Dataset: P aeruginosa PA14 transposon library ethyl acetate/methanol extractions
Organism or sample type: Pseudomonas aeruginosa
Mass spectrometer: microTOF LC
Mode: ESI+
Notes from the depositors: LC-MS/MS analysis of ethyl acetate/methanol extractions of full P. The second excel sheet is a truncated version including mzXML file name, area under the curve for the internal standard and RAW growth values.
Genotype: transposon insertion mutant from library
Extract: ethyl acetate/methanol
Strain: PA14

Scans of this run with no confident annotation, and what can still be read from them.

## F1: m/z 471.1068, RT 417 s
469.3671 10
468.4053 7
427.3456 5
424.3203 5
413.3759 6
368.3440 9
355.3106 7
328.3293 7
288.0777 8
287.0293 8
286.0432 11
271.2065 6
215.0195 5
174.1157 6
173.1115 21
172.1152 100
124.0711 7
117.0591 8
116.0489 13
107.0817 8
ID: Tentative composition C26H16N4NaO4+. Another ion of the same compound would help confirm this.

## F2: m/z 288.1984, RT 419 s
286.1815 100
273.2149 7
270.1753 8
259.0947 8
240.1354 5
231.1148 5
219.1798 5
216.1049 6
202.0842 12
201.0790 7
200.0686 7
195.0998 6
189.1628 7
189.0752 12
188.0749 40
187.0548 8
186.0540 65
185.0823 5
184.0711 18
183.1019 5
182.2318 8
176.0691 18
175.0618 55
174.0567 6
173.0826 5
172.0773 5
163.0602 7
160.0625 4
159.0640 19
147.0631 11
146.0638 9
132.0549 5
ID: Reads as calcium adduct ion (CaC17H30N+). Confidence 0.56.

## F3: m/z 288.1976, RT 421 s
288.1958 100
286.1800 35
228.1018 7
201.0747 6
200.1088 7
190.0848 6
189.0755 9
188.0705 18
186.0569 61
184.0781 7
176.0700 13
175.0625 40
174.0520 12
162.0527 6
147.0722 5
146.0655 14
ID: The ion is C18H26NO2+.

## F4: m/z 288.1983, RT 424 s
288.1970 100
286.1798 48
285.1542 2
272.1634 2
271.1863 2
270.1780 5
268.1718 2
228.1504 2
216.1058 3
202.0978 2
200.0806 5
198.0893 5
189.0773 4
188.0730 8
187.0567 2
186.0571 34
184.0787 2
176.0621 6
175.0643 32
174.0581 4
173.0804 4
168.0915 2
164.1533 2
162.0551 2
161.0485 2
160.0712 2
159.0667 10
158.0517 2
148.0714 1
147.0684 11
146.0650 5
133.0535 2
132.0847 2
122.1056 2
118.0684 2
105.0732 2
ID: The ion is C18H26NO2+.

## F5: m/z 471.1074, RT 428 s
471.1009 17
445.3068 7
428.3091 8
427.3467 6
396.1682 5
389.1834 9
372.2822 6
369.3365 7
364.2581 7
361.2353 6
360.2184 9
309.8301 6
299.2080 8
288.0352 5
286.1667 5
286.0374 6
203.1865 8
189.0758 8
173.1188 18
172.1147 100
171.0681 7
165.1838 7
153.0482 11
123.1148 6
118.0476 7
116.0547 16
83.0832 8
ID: Tentative composition C26H16N4NaO4+. Another ion of the same compound would help confirm this. Much of the strong signal is not assigned to this ion.

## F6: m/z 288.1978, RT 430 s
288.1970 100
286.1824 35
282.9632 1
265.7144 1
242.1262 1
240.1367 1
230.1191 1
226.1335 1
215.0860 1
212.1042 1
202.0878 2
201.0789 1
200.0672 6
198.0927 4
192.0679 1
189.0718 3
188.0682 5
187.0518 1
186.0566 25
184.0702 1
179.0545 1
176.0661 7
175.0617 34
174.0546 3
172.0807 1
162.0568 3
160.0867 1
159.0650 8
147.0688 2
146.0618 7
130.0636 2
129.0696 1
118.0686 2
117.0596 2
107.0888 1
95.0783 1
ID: Reads as calcium adduct ion (CaC17H30N+). Confidence 0.56.

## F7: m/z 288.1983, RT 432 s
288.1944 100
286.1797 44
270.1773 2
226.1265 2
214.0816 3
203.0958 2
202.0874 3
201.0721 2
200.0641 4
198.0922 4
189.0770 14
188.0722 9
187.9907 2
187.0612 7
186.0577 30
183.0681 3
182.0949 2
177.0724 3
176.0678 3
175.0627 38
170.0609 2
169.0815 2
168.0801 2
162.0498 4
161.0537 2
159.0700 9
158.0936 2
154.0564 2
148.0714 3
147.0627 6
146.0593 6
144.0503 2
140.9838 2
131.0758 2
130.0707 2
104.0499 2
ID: Reads as calcium adduct ion (CaC17H30N+). Confidence 0.56.

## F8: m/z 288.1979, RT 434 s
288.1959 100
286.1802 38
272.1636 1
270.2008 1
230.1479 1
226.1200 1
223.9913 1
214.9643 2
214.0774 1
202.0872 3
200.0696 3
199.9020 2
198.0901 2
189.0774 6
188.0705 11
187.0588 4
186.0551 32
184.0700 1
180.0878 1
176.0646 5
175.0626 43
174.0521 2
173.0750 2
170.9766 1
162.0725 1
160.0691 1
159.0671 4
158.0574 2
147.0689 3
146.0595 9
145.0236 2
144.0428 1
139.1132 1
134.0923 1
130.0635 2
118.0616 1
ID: Reads as calcium adduct ion (CaC17H30N+). Confidence 0.56.

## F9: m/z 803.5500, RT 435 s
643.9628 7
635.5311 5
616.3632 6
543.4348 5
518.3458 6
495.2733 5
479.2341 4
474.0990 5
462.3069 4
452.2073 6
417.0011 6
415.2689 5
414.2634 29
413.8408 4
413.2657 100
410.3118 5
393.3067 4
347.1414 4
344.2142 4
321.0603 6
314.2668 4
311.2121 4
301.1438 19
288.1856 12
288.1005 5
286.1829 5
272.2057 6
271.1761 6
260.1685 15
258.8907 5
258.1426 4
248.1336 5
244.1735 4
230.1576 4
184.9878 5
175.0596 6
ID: Tentative composition C48H76NaO8+. Confidence 0.67.

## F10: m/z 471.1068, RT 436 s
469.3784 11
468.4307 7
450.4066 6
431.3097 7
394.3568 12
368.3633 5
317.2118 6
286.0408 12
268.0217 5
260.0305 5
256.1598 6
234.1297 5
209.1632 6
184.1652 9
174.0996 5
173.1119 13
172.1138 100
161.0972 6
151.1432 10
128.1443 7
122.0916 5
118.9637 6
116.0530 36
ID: Tentative composition C26H16N4NaO4+. Another ion of the same compound would help confirm this. Much of the strong signal is not assigned to this ion.

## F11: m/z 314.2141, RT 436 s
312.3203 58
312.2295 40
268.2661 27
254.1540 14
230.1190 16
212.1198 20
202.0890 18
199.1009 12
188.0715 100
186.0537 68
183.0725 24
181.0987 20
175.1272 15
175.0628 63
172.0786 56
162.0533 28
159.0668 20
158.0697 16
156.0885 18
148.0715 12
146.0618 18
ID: [M+H]+ of C20H27NO2; a weak lead is 1-hydroxy-2-[(Z)-undec-4-enyl]quinolin-4-one, CCCCCCC=CCCCc1cc(=O)c2ccccc2n1O or something close to it. Confidence 0.56.
Possible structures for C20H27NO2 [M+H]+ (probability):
0.56 1-hydroxy-2-[(Z)-undec-4-enyl]quinolin-4-one, CCCCCCC=CCCCc1cc(=O)c2ccccc2n1O
0.44 other
Fragment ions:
146.0618 C9H8NO+ (C11H20O lost)
162.0533 C9H8NO2+ (C11H20 lost)
186.0537 C11H8NO2+ (C9H20 lost)
188.0715 C11H10NO2+ (C9H18 lost)
230.1190 C14H16NO2+ (C6H12 lost)
254.1540 C17H20NO+ (C3H8O lost)

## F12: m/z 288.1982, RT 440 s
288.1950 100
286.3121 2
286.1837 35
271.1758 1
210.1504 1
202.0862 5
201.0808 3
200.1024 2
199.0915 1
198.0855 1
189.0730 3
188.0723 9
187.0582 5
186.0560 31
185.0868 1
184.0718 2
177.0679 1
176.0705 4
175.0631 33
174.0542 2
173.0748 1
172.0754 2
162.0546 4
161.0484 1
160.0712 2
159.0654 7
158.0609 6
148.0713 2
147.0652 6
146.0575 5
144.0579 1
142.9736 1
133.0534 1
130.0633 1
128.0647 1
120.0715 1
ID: Reads as calcium adduct ion (CaC17H30N+). Confidence 0.56.

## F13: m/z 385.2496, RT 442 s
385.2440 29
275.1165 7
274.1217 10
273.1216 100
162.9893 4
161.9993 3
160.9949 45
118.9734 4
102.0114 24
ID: Ion C19H37N4S2+, likely [M+H]+ of C19H36N4S2; structure open. Confidence 0.71.
Possible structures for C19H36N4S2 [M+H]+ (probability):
0.10 6-(dioctylamino)-1H-1,3,5-triazine-2,4-dithione, CCCCCCCCN(CCCCCCCC)c1nc(=S)[nH]c(=S)[nH]1
0.06 6-[bis(2-ethylhexyl)amino]-1H-1,3,5-triazine-2,4-dithione, CCCCC(CC)CN(CC(CC)CCCC)c1nc(=S)[nH]c(=S)[nH]1
0.84 other
Fragment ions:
273.1216 C11H21N4S2+ (C8H16 lost)
385.2440 precursor

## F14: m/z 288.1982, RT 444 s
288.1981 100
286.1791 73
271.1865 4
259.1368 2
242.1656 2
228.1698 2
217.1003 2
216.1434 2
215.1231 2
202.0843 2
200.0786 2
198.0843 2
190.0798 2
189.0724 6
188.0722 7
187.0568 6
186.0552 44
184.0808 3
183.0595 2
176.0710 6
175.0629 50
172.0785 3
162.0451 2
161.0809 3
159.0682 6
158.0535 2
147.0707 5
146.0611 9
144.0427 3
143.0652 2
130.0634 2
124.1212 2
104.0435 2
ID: Reads as calcium adduct ion (CaC17H30N+). Confidence 0.56.

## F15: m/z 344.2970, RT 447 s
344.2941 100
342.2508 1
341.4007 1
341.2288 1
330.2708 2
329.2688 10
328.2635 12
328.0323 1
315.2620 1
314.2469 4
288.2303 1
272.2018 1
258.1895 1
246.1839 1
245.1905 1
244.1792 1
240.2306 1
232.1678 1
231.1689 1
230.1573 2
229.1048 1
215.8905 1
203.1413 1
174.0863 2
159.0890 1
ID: Tentative composition C23H38NO+. Confidence 0.77.
Fragment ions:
203.1413 C14H19O+ (C9H19N lost)
232.1678 C15H22NO+ (C8H16 lost)
240.2306 C15H30NO+ (C8H8 lost)
245.1905 C17H25O+ (C6H13N lost)
246.1839 C16H24NO+ (C7H14 lost)
272.2018 C18H26NO+ (C5H12 lost)
288.2303 C19H30NO+ (C4H8 lost)
314.2469 C21H32NO+ (C2H6 lost)
328.2635 C22H34NO+ (CH4 lost)
344.2941 precursor

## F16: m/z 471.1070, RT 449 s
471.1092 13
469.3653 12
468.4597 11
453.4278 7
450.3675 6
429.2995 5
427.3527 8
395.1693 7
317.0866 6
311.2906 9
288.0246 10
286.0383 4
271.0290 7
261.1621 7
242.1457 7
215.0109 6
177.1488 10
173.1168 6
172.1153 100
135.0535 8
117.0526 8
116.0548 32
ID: Tentative composition C26H16N4NaO4+. Another ion of the same compound would help confirm this.
